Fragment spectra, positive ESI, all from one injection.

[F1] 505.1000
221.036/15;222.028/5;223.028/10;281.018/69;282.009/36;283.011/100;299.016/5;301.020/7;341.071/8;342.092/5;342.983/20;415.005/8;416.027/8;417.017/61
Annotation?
Likely siloxane background ion. A better scan would help confirm this. RT 2492 s.

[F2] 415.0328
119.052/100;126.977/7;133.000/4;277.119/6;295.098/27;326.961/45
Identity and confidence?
Tentative formulas, best first: C16H16ClN2O7S+ (59% of fragment height). RT 2497 s.

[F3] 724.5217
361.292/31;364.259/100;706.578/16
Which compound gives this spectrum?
Tentative composition C41H75NO7P+. Likely class: Glycerophospholipids. RT 2524 s.

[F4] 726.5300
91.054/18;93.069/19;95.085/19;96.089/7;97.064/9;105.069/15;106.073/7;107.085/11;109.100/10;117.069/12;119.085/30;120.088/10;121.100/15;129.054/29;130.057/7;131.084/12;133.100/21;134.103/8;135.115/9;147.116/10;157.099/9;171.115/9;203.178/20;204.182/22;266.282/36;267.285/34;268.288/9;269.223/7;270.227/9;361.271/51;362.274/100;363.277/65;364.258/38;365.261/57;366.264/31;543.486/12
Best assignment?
Small ions: 171.115 C13H15+, 157.099 C12H13+, 147.116 C11H15+, 135.115 C10H15+, 133.100 C10H13+, 131.084 C10H11+, 129.054 C6H9O3+, 121.100 C9H13+, 119.085 C9H11+, 117.069 C9H9+, 109.100 C8H13+, 107.085 C8H11+, 105.069 C8H9+, 97.064 C6H9O+, 95.085 C7H11+, 93.069 C7H9+, 91.054 C7H7+. Commonly read as 91.054 (benzyl or tropylium), though other structures fit. RT 2549 s.

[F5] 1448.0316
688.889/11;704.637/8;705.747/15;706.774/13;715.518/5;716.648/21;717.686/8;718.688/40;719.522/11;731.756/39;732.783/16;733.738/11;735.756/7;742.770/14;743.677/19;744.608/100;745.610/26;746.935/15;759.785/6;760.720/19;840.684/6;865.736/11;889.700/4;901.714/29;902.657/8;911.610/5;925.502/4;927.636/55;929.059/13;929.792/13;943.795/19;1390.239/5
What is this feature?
Tentative composition C82H149N2O14P2+. Another ion of the same compound would help confirm this. Much of the strong signal is not assigned to this ion. RT 2569 s.

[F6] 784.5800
184.034/57;600.567/16 C40H74NO2+;601.571/7;723.590/8;724.558/100 C42H79NO6P+;725.544/53 C42H78O7P+
Best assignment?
Likely formula C44H82NO8P ([M+H]+, ion C44H83NO8P+). A better scan would help confirm this. RT 2581 s.

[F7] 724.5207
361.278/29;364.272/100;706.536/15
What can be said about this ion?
Tentative composition C41H75NO7P+. Likely class: Glycerophospholipids. RT 2586 s.

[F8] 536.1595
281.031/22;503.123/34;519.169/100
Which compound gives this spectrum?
Likely siloxane background ion. A better scan would help confirm this. RT 2591 s.

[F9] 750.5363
361.274/23 C26H35N+•;364.271/100;387.282/46;390.273/94 C20H41NO4P+;609.560/8;732.576/27
Annotation?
Tentative composition C43H77NO7P+. Likely class: Glycerophospholipids. RT 2592 s.

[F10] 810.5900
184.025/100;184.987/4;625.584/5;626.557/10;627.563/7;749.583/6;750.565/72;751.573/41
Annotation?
Tentative composition C46H85NO8P+. A better scan would help confirm this. Much of the strong signal is not assigned to this ion. RT 2610 s.

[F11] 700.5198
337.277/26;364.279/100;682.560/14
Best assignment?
Ion formula C39H75NO7P+; adduct and structure open. A better scan would help confirm this. RT 2619 s.

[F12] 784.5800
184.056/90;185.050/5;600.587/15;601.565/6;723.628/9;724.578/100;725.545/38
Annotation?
Tentative composition C44H83NO8P+. A better scan would help confirm this. RT 2644 s.

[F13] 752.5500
364.267/10;365.265/13 C22H37O4+;366.272/7;388.295/6;389.294/5;390.285/7;391.279/10;392.277/6 C23H38NO4+;611.562/100;612.190/5;734.596/8
Best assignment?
Tentative composition C43H79NO7P+. A better scan would help confirm this. RT 2645 s.

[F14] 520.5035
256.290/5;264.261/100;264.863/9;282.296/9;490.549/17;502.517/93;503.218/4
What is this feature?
Tentative composition C34H66NO2+. Much of the strong signal is not assigned to this ion. RT 2646 s.

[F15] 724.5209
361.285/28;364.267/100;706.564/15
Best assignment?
Tentative composition C41H75NO7P+. RT 2649 s.

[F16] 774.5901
184.037/100 C11H6NO2+;198.039/6 C8H8NO5+;385.283/23 C22H42O3P+;390.282/71;633.594/7;650.548/4;731.561/13;756.593/10
Annotation?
Tentative composition C43H85NO8P+. A better scan would help confirm this. RT 2662 s.

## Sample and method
Species: Homo sapiens
MS platform: LTQ Orbitrap Velos
Study design: Lipidomics of human 2B4 cells mock-infected or infected with icSARS-CoV or the icSARS-CoV delta ORF6 mutant at MOI 5. Cells were harvested over a time course from 0 to 72 h post-infection, with replicates per group.
Preparation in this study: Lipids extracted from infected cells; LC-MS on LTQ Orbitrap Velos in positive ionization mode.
Dose: MOI 5
Method: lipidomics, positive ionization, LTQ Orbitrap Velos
Treatment: icSARS-CoV infection
Material: cells
Strain: 2B4
Time: 24 h post-infection
Dataset: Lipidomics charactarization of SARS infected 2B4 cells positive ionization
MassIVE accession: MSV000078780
